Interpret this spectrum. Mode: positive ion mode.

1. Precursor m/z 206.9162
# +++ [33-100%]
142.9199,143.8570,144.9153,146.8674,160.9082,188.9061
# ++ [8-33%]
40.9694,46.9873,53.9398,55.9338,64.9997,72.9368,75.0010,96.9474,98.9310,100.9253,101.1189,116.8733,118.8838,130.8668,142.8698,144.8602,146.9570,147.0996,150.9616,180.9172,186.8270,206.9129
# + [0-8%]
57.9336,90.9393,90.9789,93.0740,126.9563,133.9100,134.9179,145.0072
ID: Reads as inorganic or metal-containing ion.

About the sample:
Organism or sample type: Homo sapiens
Acquired on: 6545 Q-TOF LC/MS
Title: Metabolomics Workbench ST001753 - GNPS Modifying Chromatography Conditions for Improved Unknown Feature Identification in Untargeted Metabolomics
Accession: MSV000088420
